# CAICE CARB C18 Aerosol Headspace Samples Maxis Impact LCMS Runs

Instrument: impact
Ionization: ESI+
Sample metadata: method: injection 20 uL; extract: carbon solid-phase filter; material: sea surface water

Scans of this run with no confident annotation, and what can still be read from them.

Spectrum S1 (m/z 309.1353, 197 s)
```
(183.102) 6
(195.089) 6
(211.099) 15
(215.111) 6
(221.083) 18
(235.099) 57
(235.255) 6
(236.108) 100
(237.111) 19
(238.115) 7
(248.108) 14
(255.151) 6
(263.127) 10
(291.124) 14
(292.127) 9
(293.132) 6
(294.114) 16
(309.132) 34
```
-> Reads as metal adduct ion.

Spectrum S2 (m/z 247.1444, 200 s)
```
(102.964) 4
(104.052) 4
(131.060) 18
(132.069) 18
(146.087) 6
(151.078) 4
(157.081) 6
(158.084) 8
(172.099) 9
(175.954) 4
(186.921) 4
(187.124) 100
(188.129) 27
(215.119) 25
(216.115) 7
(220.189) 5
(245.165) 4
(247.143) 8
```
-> Best ion formula, uncertain: C14H19N2O2+.
Peak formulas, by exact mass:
m/z 247.143 C14H19N2O2+ (precursor)
m/z 215.119 C13H15N2O+ (CH4O lost)
m/z 187.124 C12H15N2+ (C2H4O2 lost)
m/z 131.060 C8H7N2+

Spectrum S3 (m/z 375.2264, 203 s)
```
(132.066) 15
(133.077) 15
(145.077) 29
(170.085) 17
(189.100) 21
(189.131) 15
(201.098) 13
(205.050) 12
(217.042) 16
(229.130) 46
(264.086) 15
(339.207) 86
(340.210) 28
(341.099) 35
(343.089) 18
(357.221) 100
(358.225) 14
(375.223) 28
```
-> Tentative formulas, best first: C21H31N2O4+, score 0.14. Neutral losses: 2 H2O to 339.207.

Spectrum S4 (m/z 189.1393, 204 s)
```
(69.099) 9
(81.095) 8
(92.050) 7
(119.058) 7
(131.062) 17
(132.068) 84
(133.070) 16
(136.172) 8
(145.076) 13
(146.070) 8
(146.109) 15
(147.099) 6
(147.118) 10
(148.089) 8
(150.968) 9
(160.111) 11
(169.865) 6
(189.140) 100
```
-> [M+H]+ of C12H16N2; best candidate, uncertain: 2-pentyl-1H-benzimidazole, CCCCCc1nc2ccccc2[nH]1. A better scan would help confirm this.
Ranked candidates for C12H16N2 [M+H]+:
2-pentyl-1H-benzimidazole, CCCCCc1nc2ccccc2[nH]1 (0.58)
2-(3-methylbutyl)-1H-pyrrolo[2,3-b]pyridine, CC(C)CCc1cc2cccnc2[nH]1 (0.05)
not listed (0.37)
Peak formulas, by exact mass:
m/z 189.140 C12H17N2+ (precursor)
m/z 160.111 C11H14N+ (CH3N lost)
m/z 147.118 C11H15+ (CH2N2 lost)
m/z 145.076 C9H9N2+ (C3H8 lost)
m/z 92.050 C6H6N+ (C6H11N lost)

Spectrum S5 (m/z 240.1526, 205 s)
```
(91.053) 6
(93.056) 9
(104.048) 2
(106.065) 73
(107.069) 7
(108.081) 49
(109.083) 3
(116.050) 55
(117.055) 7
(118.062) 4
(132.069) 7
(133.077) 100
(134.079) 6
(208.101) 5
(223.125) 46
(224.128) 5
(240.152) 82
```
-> Tentative formulas, best first: C12H22N3S+, score 0.73. Top candidate: [M+H]+ of C12H21N3S. Under C12H22N3S+: peaks explained: 223.125 C12H19N2S+, 133.077 C8H9N2+, 116.050 C8H6N+, 108.081 C7H10N+, 106.065 C7H8N+, 91.053 C7H7+.

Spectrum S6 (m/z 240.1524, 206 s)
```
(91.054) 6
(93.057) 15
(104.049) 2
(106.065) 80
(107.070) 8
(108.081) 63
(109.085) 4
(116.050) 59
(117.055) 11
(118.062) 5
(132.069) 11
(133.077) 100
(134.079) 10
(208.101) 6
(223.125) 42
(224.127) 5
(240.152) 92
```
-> Tentative formulas, best first: C12H22N3S+, score 0.86. Top candidate: [M+H]+ of C12H21N3S. Under C12H22N3S+: assigned ions: 223.125 C12H19N2S+, 133.077 C8H9N2+, 116.050 C8H6N+, 108.081 C7H10N+, 106.065 C7H8N+, 91.054 C7H7+.

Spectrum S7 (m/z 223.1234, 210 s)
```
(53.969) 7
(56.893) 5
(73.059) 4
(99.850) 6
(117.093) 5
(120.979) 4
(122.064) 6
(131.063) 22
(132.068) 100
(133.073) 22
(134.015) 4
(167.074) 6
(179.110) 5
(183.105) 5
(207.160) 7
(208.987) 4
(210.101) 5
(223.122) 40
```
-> Tentative formulas, best first: C15H15N2+, score 0.48.

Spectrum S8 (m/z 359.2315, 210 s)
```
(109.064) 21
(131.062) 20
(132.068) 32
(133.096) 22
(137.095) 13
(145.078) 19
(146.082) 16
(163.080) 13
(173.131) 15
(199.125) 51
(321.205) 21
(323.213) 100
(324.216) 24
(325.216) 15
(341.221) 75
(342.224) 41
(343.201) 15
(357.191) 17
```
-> Tentative formulas, best first: C21H31N2O3+, score 0.72. Top candidate: [M+H]+ of C21H30N2O3. Under C21H31N2O3+: peaks explained: 343.201 C20H27N2O3+, 341.221 C21H29N2O2+, 323.213 C21H27N2O+, 199.125 C13H15N2+, 173.131 C13H17+, 146.082 C6H12NO3+, 145.078 C9H9N2+, 137.095 C9H13O+, 133.096 C5H13N2O2+, 131.062 C8H7N2+, 109.064 C7H9O+. Neutral losses: H2O to 341.221, 2 H2O to 323.213.

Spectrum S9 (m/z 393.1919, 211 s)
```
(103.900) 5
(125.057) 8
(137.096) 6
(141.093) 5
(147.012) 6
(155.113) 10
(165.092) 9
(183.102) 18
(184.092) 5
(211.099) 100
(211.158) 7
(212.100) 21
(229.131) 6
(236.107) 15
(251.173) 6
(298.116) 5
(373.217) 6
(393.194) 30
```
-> Best ion formula, uncertain: C21H29O7+. A better scan would help confirm this. Much of the strong signal is not assigned to this ion.

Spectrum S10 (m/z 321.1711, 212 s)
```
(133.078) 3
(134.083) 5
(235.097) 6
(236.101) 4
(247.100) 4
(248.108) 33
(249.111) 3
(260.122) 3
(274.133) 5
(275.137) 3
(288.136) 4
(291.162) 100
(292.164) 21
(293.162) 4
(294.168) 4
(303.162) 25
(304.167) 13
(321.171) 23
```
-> Reads as metal adduct ion.

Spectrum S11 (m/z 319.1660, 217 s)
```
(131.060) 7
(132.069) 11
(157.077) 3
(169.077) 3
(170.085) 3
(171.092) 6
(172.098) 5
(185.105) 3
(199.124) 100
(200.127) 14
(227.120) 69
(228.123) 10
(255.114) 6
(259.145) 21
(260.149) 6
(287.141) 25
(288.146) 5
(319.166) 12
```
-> Tentative formulas, best first: C17H23N2O4+, score 0.08. Neutral losses: CH4O to 287.141, C2H4O2 to 259.145.

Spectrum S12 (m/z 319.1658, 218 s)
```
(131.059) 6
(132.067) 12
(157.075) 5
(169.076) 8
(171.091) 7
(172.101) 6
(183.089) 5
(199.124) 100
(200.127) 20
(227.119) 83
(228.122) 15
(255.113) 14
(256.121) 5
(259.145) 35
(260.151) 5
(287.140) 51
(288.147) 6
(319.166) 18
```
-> Tentative formulas, best first: C17H23N2O4+, score 0.10. Neutral losses: CH4O to 287.140, C2H4O2 to 259.145.

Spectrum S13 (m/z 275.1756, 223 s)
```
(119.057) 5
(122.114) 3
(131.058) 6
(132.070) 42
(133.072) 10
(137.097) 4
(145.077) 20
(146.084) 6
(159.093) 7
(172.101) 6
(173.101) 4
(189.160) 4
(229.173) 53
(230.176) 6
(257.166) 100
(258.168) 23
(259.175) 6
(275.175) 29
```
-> [M+H]+ of C16H22N2O2, probably 9-(1H-benzimidazol-2-yl)nonanoic acid, O=C(O)CCCCCCCCc1nc2ccccc2[nH]1.
Ranked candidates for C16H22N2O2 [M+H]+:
9-(1H-benzimidazol-2-yl)nonanoic acid, O=C(O)CCCCCCCCc1nc2ccccc2[nH]1 (0.70)
not listed (0.30)
Peak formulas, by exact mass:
m/z 275.175 C16H23N2O2+ (precursor)
m/z 257.166 C16H21N2O+ (H2O lost)
m/z 159.093 C10H11N2+ from *CCCc1nc2ccccc2[nH]1
m/z 145.077 C9H9N2+ from *CCc1nc2ccccc2[nH]1

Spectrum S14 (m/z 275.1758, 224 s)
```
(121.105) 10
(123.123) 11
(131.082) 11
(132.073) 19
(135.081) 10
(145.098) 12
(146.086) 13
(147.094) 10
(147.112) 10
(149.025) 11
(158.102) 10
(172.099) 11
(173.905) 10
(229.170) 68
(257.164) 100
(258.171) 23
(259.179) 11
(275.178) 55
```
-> Likely formula C16H22N2O2 ([M+H]+, ion C16H23N2O2+). A better scan would help confirm this.
Peak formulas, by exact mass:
m/z 275.178 C16H23N2O2+ (precursor)
m/z 257.164 C16H21N2O+ (H2O lost)
m/z 229.170 C15H21N2+ (CH2O2 lost)
m/z 147.112 C6H15N2O2+
m/z 145.098 C6H13N2O2+
m/z 135.081 C9H11O+
m/z 131.082 C5H11N2O2+

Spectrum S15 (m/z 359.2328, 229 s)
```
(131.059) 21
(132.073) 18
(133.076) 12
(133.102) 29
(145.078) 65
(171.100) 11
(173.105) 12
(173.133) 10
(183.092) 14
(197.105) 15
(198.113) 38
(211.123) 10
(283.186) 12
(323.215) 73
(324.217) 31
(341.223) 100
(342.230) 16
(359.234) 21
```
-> Neutral losses: H2O to 341.223, 2 H2O to 323.215.

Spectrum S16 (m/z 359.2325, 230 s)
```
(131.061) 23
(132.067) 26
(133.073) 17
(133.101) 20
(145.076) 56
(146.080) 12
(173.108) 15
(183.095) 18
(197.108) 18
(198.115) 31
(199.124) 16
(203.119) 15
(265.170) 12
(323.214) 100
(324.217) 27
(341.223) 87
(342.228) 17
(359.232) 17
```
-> Best ion formula, uncertain: C21H31N2O3+.
Peak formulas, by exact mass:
m/z 359.232 C21H31N2O3+ (precursor)
m/z 341.223 C21H29N2O2+ (H2O lost)
m/z 323.214 C21H27N2O+ (2 H2O lost)
m/z 265.170 C18H21N2+ (C3H10O3 lost)
m/z 203.119 C12H15N2O+
m/z 199.124 C13H15N2+
m/z 197.108 C13H13N2+
m/z 173.108 C11H13N2+
m/z 145.076 C9H9N2+
m/z 133.101 C10H13+
m/z 132.067 C5H10NO3+
m/z 131.061 C8H7N2+

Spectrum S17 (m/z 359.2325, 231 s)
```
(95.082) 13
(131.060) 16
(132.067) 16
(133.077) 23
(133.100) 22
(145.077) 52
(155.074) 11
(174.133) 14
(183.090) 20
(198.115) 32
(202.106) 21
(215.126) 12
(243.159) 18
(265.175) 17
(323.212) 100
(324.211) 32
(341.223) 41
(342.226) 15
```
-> Neutral losses: H2O to 341.223, 2 H2O to 323.212.

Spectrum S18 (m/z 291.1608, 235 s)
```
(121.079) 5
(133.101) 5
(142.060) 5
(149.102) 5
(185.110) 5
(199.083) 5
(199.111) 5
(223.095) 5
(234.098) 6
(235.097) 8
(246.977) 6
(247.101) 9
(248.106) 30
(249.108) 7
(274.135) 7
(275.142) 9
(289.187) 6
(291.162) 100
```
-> Composition C18H19N4+; not identified further. A better scan would help confirm this.

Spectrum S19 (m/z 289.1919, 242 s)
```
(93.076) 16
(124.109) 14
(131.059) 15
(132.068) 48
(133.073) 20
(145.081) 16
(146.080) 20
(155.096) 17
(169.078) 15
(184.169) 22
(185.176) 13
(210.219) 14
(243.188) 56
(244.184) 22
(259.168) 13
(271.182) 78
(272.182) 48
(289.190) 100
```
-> Best ion formula, uncertain: C17H25N2O2+. Much of the strong signal is not assigned to this ion.

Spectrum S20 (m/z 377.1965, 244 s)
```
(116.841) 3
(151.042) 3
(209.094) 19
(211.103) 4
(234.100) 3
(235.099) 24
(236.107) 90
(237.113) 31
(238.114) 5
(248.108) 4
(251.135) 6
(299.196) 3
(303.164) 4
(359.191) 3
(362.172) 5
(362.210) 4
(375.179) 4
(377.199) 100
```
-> Tentative formulas, best first: C20H30N2O3P+, score 0.19.

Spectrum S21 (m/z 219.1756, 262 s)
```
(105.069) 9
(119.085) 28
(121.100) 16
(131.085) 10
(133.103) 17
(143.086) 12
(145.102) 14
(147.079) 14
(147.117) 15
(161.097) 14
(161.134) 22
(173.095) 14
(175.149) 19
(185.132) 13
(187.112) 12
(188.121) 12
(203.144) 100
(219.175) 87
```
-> Composition C15H23O+; not identified further. A better scan would help confirm this.
Peak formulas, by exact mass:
m/z 219.175 C15H23O+ (precursor)
m/z 203.144 C14H19O+ (CH4 lost)
m/z 185.132 C14H17+ (CH6O lost)
m/z 175.149 C13H19+ (C2H4O lost)
m/z 161.134 C12H17+ (C3H6O lost)
m/z 161.097 C11H13O+ (C4H10 lost)
m/z 147.117 C11H15+ (C4H8O lost)
m/z 147.079 C10H11O+ (C5H12 lost)
m/z 145.102 C11H13+ (C4H10O lost)
m/z 133.103 C10H13+ (C5H10O lost)
m/z 131.085 C10H11+ (C5H12O lost)
m/z 121.100 C9H13+ (C6H10O lost)
m/z 119.085 C9H11+
m/z 105.069 C8H9+

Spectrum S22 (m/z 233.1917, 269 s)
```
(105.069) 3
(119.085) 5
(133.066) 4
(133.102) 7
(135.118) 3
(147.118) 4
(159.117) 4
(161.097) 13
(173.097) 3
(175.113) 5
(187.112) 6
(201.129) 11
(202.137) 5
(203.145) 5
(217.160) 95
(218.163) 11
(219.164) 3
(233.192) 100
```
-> Likely formula C16H24O ([M+H]+, ion C16H25O+).
Ranked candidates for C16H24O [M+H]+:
1-(3,5-ditert-butylphenyl)ethanone, CC(=O)c1cc(C(C)(C)C)cc(C(C)(C)C)c1 (0.10)
not listed (0.90)
Peak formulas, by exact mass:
m/z 233.192 C16H25O+ (precursor)
m/z 217.160 C15H21O+ (CH4 lost)
m/z 203.145 C14H19O+ (C2H6 lost)
m/z 175.113 C12H15O+ (C4H10 lost)
m/z 161.097 C11H13O+ (C5H12 lost)
m/z 159.117 C12H15+ (C4H10O lost)
m/z 147.118 C11H15+ (C5H10O lost)
m/z 133.102 C10H13+
m/z 133.066 C9H9O+
m/z 119.085 C9H11+

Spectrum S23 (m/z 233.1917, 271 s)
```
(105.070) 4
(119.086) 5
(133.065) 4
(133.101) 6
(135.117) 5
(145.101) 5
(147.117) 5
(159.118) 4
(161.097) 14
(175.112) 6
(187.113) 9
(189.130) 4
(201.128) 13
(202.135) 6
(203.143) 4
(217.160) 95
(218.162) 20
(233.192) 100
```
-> Likely formula C16H24O ([M+H]+, ion C16H25O+).
Ranked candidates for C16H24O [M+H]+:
1-(3,5-ditert-butylphenyl)ethanone, CC(=O)c1cc(C(C)(C)C)cc(C(C)(C)C)c1 (0.10)
not listed (0.90)
Peak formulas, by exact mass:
m/z 233.192 C16H25O+ (precursor)
m/z 217.160 C15H21O+ (CH4 lost)
m/z 203.143 C14H19O+ (C2H6 lost)
m/z 175.112 C12H15O+ (C4H10 lost)
m/z 161.097 C11H13O+ (C5H12 lost)
m/z 159.118 C12H15+ (C4H10O lost)
m/z 147.117 C11H15+ (C5H10O lost)
m/z 145.101 C11H13+ (C5H12O lost)
m/z 135.117 C10H15+ (C6H10O lost)
m/z 133.101 C10H13+
m/z 133.065 C9H9O+
m/z 119.086 C9H11+
m/z 105.070 C8H9+

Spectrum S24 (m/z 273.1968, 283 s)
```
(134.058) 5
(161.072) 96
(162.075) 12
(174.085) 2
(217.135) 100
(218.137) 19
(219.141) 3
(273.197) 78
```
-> Tentative formulas, best first: C17H25N2O+, score 0.14; C15H30O2P+, score 0.09. Neutral losses: C4H8 to 217.135.

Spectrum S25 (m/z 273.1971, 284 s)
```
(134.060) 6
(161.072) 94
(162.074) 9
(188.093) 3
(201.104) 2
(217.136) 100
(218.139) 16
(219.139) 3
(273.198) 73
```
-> Tentative formulas, best first: C17H25N2O+, score 0.30; C15H30O2P+, score 0.08. Neutral losses: C4H8 to 217.136.
